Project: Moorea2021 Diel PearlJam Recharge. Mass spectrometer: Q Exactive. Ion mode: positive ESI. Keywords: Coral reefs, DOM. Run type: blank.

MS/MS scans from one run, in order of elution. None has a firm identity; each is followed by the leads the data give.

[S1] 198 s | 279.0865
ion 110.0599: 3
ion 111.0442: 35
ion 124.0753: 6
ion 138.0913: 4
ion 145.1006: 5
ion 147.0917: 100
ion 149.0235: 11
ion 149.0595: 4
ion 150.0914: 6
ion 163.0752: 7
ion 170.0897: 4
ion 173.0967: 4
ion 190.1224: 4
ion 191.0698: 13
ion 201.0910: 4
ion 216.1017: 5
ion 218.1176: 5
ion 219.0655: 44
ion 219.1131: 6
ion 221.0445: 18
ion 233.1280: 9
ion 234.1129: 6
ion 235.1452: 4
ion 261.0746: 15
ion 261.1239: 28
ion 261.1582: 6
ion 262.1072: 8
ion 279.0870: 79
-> Best ion formula, uncertain: C14H15O6+.

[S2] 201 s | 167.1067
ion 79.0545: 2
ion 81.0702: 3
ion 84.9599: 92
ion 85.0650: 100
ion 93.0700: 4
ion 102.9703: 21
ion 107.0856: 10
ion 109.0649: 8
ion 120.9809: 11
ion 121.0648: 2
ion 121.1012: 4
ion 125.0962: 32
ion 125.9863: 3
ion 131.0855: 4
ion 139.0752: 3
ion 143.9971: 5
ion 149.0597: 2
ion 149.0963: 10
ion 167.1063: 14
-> Ion C10H15O2+, likely [M+H]+ of C10H14O2; structure open.
Peaks:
- 85.0650 C5H9O+ loss of C5H6O
- 107.0856 C8H11+ loss of C2H4O2
- 109.0649 C7H9O+ loss of C3H6O
- 121.1012 C9H13+ loss of CH2O2
- 125.0962 C8H13O+ loss of C2H2O
- 149.0963 C10H13O+ loss of H2O
- 167.1063 precursor

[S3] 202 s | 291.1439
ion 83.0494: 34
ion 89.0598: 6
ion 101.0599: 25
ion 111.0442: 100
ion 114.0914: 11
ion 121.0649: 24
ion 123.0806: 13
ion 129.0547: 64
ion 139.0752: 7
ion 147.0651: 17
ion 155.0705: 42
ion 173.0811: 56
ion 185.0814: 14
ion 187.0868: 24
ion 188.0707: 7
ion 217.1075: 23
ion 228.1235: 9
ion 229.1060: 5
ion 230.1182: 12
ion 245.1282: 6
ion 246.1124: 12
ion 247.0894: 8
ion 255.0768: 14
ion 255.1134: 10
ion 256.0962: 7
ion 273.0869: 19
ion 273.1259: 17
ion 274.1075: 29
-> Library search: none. Formula: undetermined. By mass alone: 173.0811 C8H13O4+, 155.0705 C8H11O3+, 147.0651 C6H11O4+, 129.0547 C6H9O3+, 123.0806 C8H11O+, 114.0914 C6H12NO+, 111.0442 C6H7O2+, 101.0599 C5H9O2+, 89.0598 C4H9O2+, 83.0494 C5H7O+.

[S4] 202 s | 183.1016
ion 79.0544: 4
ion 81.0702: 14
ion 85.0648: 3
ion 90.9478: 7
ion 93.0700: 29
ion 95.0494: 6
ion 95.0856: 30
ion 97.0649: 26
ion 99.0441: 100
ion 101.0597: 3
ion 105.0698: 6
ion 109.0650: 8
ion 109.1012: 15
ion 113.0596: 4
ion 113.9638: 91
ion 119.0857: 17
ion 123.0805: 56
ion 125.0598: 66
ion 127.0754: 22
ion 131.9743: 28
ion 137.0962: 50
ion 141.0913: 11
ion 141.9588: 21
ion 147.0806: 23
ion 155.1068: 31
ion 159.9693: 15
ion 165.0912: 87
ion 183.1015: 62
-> Ion C10H15O3+, likely [M+H]+ of C10H14O3; structure open.
Peaks:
- 81.0702 C6H9+
- 93.0700 C7H9+ loss of C3H6O3
- 95.0494 C6H7O+ loss of C4H8O2
- 95.0856 C7H11+ loss of C3H4O3
- 97.0649 C6H9O+ loss of C4H6O2
- 99.0441 C5H7O2+ loss of C5H8O
- 105.0698 C8H9+ loss of C2H6O3
- 109.0650 C7H9O+ loss of C3H6O2
- 109.1012 C8H13+ loss of C2H2O3
- 119.0857 C9H11+ loss of CH2O2 + H2O
- 123.0805 C8H11O+ loss of C2H4O2
- 125.0598 C7H9O2+ loss of C3H6O
- 127.0754 C7H11O2+ loss of C3H4O
- 137.0962 C9H13O+ loss of CH2O2
- 141.0913 C8H13O2+ loss of C2H2O
- 147.0806 C10H11O+ loss of 2 H2O
- 155.1068 C9H15O2+ loss of CO
- 165.0912 C10H13O2+ loss of H2O
- 183.1015 precursor

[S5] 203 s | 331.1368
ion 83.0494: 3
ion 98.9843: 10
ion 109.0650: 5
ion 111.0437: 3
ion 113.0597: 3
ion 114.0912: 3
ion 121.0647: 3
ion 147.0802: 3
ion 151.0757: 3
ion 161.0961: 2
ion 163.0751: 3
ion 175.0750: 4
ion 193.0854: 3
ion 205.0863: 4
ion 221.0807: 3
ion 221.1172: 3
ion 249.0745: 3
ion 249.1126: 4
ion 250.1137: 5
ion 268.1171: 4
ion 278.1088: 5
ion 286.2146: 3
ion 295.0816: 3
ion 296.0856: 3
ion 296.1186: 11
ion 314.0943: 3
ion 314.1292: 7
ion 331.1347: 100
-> Ion C13H24NaO8+, likely [M+Na]+ of C13H24O8; structure open. Another ion of the same compound would help confirm this.
Peaks:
- 83.0494 C5H7O+
- 109.0650 C7H9O+
- 111.0437 C6H7O2+
- 113.0597 C6H9O2+
- 121.0647 C8H9O+
- 147.0802 C10H11O+
- 151.0757 C9H11O2+
- 161.0961 C11H13O+
- 163.0751 C10H11O2+
- 175.0750 C11H11O2+
- 193.0854 C11H13O3+
- 205.0863 C12H13O3+
- 221.0807 C12H13O4+
- 331.1347 precursor

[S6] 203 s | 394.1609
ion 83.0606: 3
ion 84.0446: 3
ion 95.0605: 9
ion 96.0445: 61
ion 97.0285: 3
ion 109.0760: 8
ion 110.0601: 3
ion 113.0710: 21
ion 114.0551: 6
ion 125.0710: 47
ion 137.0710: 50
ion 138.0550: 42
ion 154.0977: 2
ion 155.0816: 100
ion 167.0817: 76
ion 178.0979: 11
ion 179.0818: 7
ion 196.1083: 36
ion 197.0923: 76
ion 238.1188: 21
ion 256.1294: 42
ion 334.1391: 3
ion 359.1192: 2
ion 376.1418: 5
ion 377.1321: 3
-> Best ion formula, uncertain: C18H24N3O7+.
Peaks:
- 95.0605 C5H7N2+
- 96.0445 C5H6NO+
- 109.0760 C6H9N2+
- 113.0710 C5H9N2O+
- 114.0551 C5H8NO2+
- 125.0710 C6H9N2O+
- 137.0710 C7H9N2O+
- 138.0550 C7H8NO2+
- 155.0816 C7H11N2O2+
- 167.0817 C8H11N2O2+
- 178.0979 C9H12N3O+
- 179.0818 C9H11N2O2+
- 196.1083 C9H14N3O2+
- 197.0923 C9H13N2O3+
- 238.1188 C11H16N3O3+
- 256.1294 C11H18N3O4+

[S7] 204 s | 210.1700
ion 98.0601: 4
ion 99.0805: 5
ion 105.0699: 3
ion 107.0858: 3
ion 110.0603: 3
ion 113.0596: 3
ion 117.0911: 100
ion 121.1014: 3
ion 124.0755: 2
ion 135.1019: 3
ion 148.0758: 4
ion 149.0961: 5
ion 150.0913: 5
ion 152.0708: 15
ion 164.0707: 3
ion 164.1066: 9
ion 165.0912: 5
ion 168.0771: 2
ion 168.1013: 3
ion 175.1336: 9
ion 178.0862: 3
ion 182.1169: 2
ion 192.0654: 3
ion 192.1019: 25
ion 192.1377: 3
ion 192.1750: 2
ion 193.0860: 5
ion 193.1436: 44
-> Ion C9H24NO4+, likely [M+NH4]+ of C9H20O4; structure open. Likely class: Organooxygen compounds. A better scan would help confirm this.
Candidates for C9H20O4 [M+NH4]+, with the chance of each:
- 3-[3-(3-hydroxypropoxy)propoxy]propan-1-ol, OCCCOCCCOCCCO, p=12%
- something else, p=88%
Peaks:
- 99.0805 C6H11O+
- 117.0911 C6H13O2+ loss of C3H11NO2
- 175.1336 C9H19O3+ loss of H2O + NH3
- 193.1436 C9H21O4+ loss of NH3

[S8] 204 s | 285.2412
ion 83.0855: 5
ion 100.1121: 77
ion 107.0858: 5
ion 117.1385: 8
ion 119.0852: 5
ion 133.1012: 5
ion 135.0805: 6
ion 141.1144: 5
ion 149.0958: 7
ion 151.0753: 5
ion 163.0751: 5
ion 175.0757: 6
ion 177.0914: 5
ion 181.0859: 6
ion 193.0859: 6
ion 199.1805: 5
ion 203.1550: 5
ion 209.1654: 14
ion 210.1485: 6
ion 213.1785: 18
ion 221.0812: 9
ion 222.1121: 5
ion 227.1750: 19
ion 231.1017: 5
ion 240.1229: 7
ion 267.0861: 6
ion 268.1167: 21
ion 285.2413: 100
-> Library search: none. Formula: undetermined. By mass alone: 83.0855 C6H11+.

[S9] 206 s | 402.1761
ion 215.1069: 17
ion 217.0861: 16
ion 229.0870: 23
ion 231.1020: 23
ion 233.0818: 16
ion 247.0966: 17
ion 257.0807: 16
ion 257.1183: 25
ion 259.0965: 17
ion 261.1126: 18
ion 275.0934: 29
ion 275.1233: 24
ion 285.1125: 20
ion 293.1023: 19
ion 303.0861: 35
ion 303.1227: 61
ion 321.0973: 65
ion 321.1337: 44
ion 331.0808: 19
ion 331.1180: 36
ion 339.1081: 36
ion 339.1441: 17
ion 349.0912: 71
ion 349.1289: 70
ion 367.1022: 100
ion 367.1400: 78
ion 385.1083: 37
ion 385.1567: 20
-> Ion C18H28NO9+, likely [M+NH4]+ of C18H24O9; structure open.
Peaks:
- 215.1069 C14H15O2+
- 217.0861 C13H13O3+
- 257.0807 C15H13O4+
- 257.1183 C16H17O3+
- 259.0965 C15H15O4+
- 261.1126 C15H17O4+
- 285.1125 C17H17O4+
- 293.1023 C15H17O6+
- 303.0861 C16H15O6+ loss of C2H13NO3
- 303.1227 C17H19O5+ loss of CH9NO4
- 321.0973 C16H17O7+ loss of C2H11NO2
- 321.1337 C17H21O6+ loss of CH7NO3
- 331.1180 C18H19O6+ loss of H9NO3
- 339.1081 C16H19O8+ loss of C2H9NO
- 339.1441 C17H23O7+ loss of CH5NO2
- 349.1289 C18H21O7+ loss of 2 H2O + NH3
- 367.1400 C18H23O8+ loss of H2O + NH3

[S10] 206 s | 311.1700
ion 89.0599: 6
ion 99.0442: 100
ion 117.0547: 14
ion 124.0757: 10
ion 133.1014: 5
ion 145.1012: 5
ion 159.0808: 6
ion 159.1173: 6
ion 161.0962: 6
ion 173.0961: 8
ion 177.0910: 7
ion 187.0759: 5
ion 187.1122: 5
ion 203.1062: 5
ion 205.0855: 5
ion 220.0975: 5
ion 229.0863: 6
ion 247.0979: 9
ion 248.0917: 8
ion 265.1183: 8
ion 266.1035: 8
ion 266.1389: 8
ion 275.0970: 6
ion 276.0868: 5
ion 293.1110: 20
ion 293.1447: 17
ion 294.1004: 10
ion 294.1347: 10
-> Ion C13H27O8+, likely [M+H]+ of C13H26O8; structure open.
Peaks:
- 89.0599 C4H9O2+
- 99.0442 C5H7O2+
- 117.0547 C5H9O3+
- 133.1014 C10H13+
- 145.1012 C11H13+
- 159.0808 C11H11O+
- 159.1173 C12H15+
- 161.0962 C11H13O+
- 177.0910 C11H13O2+

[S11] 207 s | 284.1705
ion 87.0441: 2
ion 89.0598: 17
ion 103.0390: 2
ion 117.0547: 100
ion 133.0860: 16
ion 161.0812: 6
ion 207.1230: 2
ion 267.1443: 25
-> [M+NH4]+ of C11H22O7; best candidate, uncertain: COC(=O)COCCOCCOCCOCCO. Likely class: Carboxylic acids and derivatives.
Candidates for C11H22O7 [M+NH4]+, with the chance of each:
- COC(=O)COCCOCCOCCOCCO, p=69%
- something else, p=31%
Peaks:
- 89.0598 C4H9O2+
- 117.0547 C5H9O3+
- 133.0860 C6H13O3+
- 267.1443 C11H23O7+ loss of NH3

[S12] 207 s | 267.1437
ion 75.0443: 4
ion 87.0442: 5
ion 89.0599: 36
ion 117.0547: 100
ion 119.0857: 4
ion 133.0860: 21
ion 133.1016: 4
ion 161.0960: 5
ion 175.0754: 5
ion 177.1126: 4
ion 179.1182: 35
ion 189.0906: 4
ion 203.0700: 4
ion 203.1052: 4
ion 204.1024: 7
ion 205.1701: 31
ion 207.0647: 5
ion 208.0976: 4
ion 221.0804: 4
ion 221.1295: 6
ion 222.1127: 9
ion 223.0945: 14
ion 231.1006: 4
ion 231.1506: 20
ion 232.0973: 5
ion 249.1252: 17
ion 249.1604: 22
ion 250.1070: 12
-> Ion C11H23O7+, likely [M+H]+ of C11H22O7; structure open. A better scan would help confirm this.
Candidates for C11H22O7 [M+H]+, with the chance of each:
- COC(=O)COCCOCCOCCOCCO, p=33%
- something else, p=67%
Peaks:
- 87.0442 C4H7O2+
- 89.0599 C4H9O2+
- 117.0547 C5H9O3+
- 133.0860 C6H13O3+
- 177.1126 C8H17O4+ loss of C3H6O3

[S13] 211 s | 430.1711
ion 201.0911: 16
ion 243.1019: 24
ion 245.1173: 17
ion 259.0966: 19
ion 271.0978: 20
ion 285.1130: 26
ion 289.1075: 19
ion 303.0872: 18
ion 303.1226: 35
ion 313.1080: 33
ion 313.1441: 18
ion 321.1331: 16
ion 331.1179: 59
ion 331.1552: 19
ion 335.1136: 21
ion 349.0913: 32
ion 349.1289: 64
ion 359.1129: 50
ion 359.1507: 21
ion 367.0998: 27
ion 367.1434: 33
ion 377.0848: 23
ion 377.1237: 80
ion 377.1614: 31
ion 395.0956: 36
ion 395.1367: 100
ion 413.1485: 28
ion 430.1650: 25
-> Ion C19H28NO10+, likely [M+NH4]+ of C19H24O10; structure open.
Peaks:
- 201.0911 C13H13O2+
- 245.1173 C15H17O3+
- 285.1130 C17H17O4+
- 289.1075 C16H17O5+
- 303.0872 C16H15O6+
- 303.1226 C17H19O5+
- 313.1080 C18H17O5+
- 321.1331 C17H21O6+
- 331.1179 C18H19O6+ loss of CH9NO4
- 335.1136 C17H19O7+ loss of C2H9NO3
- 349.0913 C17H17O8+ loss of C2H11NO2
- 349.1289 C18H21O7+ loss of CH7NO3
- 359.1129 C19H19O7+ loss of H9NO3
- 377.1237 C19H21O8+ loss of 2 H2O + NH3

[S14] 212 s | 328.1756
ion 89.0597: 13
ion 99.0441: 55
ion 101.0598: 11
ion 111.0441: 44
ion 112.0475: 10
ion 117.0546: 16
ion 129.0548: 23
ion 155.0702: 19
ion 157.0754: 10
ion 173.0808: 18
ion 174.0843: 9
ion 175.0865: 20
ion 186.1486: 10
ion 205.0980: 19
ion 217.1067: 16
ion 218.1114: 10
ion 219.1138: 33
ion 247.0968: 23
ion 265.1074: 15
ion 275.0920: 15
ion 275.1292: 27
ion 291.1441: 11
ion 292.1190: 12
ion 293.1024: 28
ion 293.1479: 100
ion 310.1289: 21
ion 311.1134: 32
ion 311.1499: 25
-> Ion C16H26NO6+, likely [M+NH4]+ of C16H22O6; structure open.

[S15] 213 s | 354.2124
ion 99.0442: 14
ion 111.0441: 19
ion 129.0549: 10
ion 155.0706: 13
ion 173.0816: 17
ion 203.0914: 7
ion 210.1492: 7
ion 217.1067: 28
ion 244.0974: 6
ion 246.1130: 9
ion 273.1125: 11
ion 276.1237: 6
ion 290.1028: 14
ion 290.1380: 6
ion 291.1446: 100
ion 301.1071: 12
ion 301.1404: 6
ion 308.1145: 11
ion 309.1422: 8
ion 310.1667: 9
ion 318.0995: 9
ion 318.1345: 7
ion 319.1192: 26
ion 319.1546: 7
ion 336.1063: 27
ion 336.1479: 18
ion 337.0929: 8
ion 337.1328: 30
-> Ion C15H32NO8+, likely [M+NH4]+ of C15H28O8; structure open.

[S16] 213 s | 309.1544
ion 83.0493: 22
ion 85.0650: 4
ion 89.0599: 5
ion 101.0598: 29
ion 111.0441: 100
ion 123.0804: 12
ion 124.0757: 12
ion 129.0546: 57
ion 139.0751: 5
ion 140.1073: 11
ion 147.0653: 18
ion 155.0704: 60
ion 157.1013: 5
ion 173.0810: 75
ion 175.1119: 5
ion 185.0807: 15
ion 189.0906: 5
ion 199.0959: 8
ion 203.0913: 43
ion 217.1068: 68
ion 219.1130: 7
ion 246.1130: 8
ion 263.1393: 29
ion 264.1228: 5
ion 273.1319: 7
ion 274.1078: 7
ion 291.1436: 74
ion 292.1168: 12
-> Tentatively O=C(CCCCC(=O)OCC(O)CO)OCCOCCO or a related isomer (C13H24O8, [M+H]+).
Candidates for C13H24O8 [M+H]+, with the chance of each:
- O=C(CCCCC(=O)OCC(O)CO)OCCOCCO, p=27%
- something else, p=73%
Peaks:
- 83.0493 C5H7O+
- 85.0650 C5H9O+
- 89.0599 C4H9O2+
- 101.0598 C5H9O2+
- 111.0441 C6H7O2+
- 123.0804 C8H11O+
- 129.0546 C6H9O3+
- 139.0751 C8H11O2+
- 147.0653 C6H11O4+
- 155.0704 C8H11O3+
- 157.1013 C12H13+
- 173.0810 C8H13O4+
- 175.1119 C12H15O+
- 189.0906 C12H13O2+
- 199.0959 C10H15O4+
- 203.0913 C9H15O5+
- 217.1068 C10H17O5+ loss of C3H8O3
- 291.1436 C13H23O7+ loss of H2O

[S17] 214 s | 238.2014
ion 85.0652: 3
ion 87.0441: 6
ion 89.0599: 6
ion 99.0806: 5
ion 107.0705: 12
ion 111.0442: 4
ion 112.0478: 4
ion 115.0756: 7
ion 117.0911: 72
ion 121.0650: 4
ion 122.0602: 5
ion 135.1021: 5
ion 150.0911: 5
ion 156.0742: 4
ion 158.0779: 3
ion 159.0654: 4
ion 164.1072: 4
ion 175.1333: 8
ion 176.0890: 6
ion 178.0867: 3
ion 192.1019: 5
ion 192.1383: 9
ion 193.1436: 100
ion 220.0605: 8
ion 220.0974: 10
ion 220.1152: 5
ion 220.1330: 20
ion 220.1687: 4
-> Best ion formula, uncertain: C11H28NO4+.
Peaks:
- 87.0441 C4H7O2+
- 89.0599 C4H9O2+
- 99.0806 C6H11O+
- 107.0705 C4H11O3+
- 115.0756 C6H11O2+
- 117.0911 C6H13O2+
- 135.1021 C6H15O3+
- 175.1333 C9H19O3+ loss of C2H9NO
- 193.1436 C9H21O4+ loss of C2H7N

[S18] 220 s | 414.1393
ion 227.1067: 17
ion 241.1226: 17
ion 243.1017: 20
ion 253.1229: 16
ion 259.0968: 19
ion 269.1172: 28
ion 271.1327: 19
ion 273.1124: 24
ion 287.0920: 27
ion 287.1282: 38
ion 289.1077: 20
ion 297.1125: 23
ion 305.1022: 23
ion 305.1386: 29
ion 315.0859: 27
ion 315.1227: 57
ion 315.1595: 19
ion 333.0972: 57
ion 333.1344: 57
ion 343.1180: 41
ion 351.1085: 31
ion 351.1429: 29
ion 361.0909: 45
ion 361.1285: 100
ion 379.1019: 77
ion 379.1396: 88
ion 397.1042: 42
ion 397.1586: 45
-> Ion C18H24NO10+, likely [M+NH4]+ of C18H20O10; structure open.
Peaks:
- 227.1067 C15H15O2+
- 241.1226 C16H17O2+
- 243.1017 C15H15O3+
- 253.1229 C17H17O2+
- 259.0968 C15H15O4+
- 269.1172 C17H17O3+
- 271.1327 C17H19O3+
- 273.1124 C16H17O4+
- 287.0920 C16H15O5+
- 287.1282 C17H19O4+
- 289.1077 C16H17O5+
- 305.1022 C16H17O6+
- 305.1386 C17H21O5+
- 315.0859 C17H15O6+ loss of CH9NO4
- 333.0972 C17H17O7+ loss of CH7NO3
- 351.1085 C17H19O8+ loss of CH5NO2
- 379.1019 C18H19O9+ loss of H2O + NH3

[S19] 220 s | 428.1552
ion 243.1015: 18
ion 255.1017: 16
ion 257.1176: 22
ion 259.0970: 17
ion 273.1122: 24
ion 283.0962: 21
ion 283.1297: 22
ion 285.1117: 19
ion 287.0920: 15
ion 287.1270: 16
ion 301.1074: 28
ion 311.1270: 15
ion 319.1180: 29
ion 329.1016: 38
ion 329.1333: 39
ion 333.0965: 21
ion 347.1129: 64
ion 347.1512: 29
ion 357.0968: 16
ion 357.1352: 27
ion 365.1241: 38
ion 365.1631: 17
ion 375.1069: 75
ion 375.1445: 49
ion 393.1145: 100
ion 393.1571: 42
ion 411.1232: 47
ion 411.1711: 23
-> Ion C19H26NO10+, likely [M+NH4]+ of C19H22O10; structure open.
Peaks:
- 243.1015 C15H15O3+
- 255.1017 C16H15O3+
- 257.1176 C16H17O3+
- 259.0970 C15H15O4+
- 273.1122 C16H17O4+
- 283.0962 C17H15O4+
- 285.1117 C17H17O4+
- 287.0920 C16H15O5+
- 287.1270 C17H19O4+
- 301.1074 C17H17O5+
- 319.1180 C17H19O6+
- 329.1016 C18H17O6+ loss of CH9NO4
- 333.0965 C17H17O7+ loss of C2H9NO3
- 347.1129 C18H19O7+ loss of CH7NO3
- 357.0968 C19H17O7+ loss of H9NO3
- 365.1241 C18H21O8+ loss of CH5NO2
- 375.1069 C19H19O8+ loss of 2 H2O + NH3
